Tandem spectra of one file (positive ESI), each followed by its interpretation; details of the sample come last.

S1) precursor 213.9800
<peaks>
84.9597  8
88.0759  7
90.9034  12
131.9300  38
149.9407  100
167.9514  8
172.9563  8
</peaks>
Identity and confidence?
Reads as inorganic or metal-containing ion. Eluted at 565 s.

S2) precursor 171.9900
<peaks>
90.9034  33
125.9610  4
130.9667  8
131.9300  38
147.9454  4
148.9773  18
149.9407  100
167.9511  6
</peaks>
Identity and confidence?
Reads as inorganic or metal-containing ion. Eluted at 543 s.

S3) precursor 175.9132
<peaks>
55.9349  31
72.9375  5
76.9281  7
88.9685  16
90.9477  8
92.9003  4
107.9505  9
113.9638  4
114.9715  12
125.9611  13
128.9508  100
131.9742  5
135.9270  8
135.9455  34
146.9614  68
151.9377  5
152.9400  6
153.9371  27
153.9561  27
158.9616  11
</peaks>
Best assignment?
Reads as inorganic or metal-containing ion. Eluted at 527 s.

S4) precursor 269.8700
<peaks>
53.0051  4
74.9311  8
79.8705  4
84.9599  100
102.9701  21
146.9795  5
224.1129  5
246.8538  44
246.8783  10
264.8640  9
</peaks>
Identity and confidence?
Reads as inorganic or metal-containing ion. Eluted at 533 s.

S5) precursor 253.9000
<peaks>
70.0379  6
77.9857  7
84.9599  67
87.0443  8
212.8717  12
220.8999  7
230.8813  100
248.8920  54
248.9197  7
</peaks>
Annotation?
Reads as inorganic or metal-containing ion. Eluted at 555 s.

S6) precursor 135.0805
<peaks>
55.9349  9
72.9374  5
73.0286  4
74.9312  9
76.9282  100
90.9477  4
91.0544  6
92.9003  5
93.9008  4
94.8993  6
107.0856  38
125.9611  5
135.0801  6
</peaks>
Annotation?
Best ion formula, uncertain: C9H11O+. May be an in-source fragment. Much of the strong signal is not assigned to this ion. Eluted at 534 s.

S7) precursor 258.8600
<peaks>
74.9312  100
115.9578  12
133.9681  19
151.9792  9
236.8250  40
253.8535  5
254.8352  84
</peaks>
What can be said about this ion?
Reads as inorganic or metal-containing ion. Eluted at 522 s.

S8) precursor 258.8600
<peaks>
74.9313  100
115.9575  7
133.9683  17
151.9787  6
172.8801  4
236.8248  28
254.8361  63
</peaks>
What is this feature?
Reads as inorganic or metal-containing ion. Eluted at 549 s.

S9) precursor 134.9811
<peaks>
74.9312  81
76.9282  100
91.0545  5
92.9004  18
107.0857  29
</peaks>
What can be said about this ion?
Reads as inorganic or metal-containing ion. Eluted at 570 s.

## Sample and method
Source given for the study: environmental samples
Instrument: Q Exactive
Preparation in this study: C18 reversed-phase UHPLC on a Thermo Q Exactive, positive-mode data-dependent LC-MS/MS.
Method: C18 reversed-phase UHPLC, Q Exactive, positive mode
Data set: EMP 500 Metabolomics
Repository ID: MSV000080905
